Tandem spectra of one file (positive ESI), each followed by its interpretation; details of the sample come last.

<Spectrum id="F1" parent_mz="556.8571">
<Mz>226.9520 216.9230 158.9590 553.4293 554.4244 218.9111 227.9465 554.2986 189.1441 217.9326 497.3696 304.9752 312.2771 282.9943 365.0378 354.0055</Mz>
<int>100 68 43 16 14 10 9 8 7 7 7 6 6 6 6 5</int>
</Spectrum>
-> Likely inorganic or metal-containing ion. Confidence 0.80. It comes off at 9.8 min.

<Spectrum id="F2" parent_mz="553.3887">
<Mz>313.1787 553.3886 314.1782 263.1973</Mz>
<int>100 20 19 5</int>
<label>"C15H30NaO3S+" "C30H58NaO5S+ precursor" "" ""</label>
</Spectrum>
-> C30H58NaO5S+; most likely C30H58O5S as [M+Na]+. No structure assigned. Confidence 0.71. It comes off at 8.9 min.
Chance of each structure for C30H58O5S [M+Na]+: Didodecyl 3,3'-sulphinylbispropionate, CCCCCCCCCCCCOC(=O)CC[S+]([O-])CCC(=O)OCCCCCCCCCCCC 37%; something else 63%

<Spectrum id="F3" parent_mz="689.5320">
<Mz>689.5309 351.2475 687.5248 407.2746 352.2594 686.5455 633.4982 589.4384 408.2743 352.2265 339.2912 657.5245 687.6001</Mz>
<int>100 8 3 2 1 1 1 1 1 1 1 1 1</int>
<label>"C40H74NaO7+ precursor" "C19H36NaO4+" "" "" "" "" "" "C34H62NaO6+" "" "" "C21H39O3+" "" ""</label>
</Spectrum>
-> Ion formula probably C40H74NaO7+. It comes off at 9.3 min.

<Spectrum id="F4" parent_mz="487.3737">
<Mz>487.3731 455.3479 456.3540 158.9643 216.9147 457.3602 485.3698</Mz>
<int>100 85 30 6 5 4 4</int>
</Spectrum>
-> Formula candidates: C26H51N2O6+ (63% of fragment height). Neutral losses: CH4O to 455.3479. It comes off at 8.9 min.

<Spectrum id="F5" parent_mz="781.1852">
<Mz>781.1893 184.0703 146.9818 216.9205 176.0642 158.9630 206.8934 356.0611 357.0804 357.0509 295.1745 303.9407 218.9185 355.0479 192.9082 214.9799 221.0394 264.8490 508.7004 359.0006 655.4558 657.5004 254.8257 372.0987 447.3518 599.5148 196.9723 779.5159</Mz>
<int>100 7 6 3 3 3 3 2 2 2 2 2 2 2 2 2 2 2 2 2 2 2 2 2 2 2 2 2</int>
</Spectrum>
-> Likely siloxane background ion. This scan alone may not settle the call. Confidence 0.93. It comes off at 9.0 min.

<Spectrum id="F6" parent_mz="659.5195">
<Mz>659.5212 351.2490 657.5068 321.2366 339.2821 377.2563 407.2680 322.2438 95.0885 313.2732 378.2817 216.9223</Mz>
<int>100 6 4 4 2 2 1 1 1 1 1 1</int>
<label>"C39H72NaO6+ precursor" "" "" "C18H34NaO3+" "" "" "" "" "" "C19H37O3+" "" ""</label>
</Spectrum>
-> C39H72NaO6+; most likely C39H72O6 as [M+Na]+. No structure assigned. Class: Glycerolipids. This scan alone may not settle the call. Confidence 0.86. It comes off at 9.3 min.

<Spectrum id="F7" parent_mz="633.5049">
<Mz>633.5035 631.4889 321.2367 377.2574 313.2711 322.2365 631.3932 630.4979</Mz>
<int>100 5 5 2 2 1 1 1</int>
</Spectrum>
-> The ion is C37H70NaO6+. It comes off at 9.2 min.

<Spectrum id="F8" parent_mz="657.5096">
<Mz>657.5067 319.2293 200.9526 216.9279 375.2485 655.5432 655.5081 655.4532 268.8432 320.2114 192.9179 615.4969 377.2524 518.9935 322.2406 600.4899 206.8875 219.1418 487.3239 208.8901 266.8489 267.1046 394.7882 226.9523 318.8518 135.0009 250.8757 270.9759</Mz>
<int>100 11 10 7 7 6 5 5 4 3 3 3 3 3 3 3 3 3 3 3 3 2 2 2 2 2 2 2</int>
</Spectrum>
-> Ion formula probably C39H70NaO6+. This scan alone may not settle the call. It comes off at 9.4 min.

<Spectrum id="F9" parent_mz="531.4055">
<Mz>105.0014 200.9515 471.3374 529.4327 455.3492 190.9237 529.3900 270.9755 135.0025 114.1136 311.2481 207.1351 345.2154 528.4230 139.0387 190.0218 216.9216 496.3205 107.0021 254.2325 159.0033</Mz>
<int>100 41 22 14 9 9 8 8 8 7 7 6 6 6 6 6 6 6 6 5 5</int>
<label>"C3H5O2S+" "" "" "" "" "" "" "" "" "" "" "" "" "" "C7H7O3+" "" "" "" "" "" ""</label>
</Spectrum>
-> Ion formula probably C30H59O5S+. This scan alone may not settle the call. Confidence 0.69. It comes off at 8.9 min.
Chance of each structure for C30H58O5S [M+H]+: Didodecyl 3,3'-sulphinylbispropionate, CCCCCCCCCCCCOC(=O)CC[S+]([O-])CCC(=O)OCCCCCCCCCCCC 18%; something else 82%

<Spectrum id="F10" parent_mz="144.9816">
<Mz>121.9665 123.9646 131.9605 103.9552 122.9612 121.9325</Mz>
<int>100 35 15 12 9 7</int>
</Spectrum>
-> Likely inorganic or metal-containing ion. Confidence 0.80. It comes off at 9.7 min.

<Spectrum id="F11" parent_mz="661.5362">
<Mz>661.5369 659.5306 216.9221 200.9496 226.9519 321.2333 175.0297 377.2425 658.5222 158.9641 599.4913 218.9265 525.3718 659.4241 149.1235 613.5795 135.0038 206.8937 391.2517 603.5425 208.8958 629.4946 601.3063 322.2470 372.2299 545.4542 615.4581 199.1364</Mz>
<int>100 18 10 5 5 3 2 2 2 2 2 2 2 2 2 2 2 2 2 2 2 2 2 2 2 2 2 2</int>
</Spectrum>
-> Ion formula probably C36H73N2O8+. This scan alone may not settle the call. It comes off at 9.6 min.

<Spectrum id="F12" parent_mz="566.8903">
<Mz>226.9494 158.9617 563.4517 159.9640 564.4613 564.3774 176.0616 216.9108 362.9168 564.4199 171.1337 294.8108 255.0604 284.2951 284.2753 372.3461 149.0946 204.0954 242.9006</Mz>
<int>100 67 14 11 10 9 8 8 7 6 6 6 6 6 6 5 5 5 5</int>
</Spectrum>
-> Likely salt cluster ion: C8O8F12Na5+. Confidence 0.86. It comes off at 9.8 min.

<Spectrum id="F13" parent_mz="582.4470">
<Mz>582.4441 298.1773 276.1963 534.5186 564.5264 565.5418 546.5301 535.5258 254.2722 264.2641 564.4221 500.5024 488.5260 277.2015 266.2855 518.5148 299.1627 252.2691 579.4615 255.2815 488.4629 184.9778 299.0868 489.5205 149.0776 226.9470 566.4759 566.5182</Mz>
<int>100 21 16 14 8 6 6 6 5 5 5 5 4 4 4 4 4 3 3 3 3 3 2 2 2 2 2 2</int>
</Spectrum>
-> Ion formula probably C35H61NNaO4+. This scan alone may not settle the call. It comes off at 9.1 min.

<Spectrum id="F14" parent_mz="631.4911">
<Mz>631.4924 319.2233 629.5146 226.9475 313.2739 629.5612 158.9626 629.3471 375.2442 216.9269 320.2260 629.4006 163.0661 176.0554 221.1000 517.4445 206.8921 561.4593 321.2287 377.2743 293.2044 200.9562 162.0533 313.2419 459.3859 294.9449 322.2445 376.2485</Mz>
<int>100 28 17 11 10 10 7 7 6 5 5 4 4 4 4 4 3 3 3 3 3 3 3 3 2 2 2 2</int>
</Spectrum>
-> Ion formula probably C37H68NaO6+. This scan alone may not settle the call. It comes off at 9.3 min.

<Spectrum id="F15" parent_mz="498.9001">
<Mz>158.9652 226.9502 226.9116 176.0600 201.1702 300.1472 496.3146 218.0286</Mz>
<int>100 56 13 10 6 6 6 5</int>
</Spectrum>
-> Likely inorganic or metal-containing ion. This scan alone may not settle the call. Confidence 0.66. It comes off at 9.8 min.

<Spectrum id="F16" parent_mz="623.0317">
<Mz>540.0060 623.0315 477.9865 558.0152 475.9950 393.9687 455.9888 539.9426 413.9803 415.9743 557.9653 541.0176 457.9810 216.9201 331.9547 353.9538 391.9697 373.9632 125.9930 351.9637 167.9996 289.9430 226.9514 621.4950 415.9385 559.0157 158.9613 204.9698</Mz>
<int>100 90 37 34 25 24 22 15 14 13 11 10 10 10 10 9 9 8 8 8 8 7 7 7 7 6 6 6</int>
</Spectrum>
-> Unknown. It comes off at 8.9 min.

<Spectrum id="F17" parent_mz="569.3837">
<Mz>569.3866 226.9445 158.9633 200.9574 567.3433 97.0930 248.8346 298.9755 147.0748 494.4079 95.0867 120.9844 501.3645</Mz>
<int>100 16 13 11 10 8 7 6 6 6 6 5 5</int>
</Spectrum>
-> Ion formula probably C33H54NaO6+. This ion alone may not settle the call. It comes off at 9.0 min.

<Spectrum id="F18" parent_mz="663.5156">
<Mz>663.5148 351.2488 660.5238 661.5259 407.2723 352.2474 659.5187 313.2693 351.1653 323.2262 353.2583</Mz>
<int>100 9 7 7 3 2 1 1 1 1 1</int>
<label>"C38H72NaO7+ precursor" "" "" "" "C22H40NaO5+" "" "" "" "" "" ""</label>
</Spectrum>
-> C38H72NaO7+; most likely C38H72O7 as [M+Na]+. No structure assigned. This scan alone may not settle the call. Confidence 0.75. It comes off at 9.2 min.

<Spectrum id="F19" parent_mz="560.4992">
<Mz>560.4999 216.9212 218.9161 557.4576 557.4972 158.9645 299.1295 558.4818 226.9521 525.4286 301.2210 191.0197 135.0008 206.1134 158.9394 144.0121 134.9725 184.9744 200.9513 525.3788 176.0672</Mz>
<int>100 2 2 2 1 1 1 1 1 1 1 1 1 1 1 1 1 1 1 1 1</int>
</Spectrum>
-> Ion formula probably C36H66NO3+. This scan alone may not settle the call. It comes off at 9.4 min.

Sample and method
Source given for the study: animalia
Instrument: maXis
Preparation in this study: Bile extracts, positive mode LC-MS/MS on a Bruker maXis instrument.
Material: bile
Method: positive mode LC-MS/MS, maXis
Data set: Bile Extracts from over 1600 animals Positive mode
Tags: Bile Acids, Animals, Bile Salts
Accession: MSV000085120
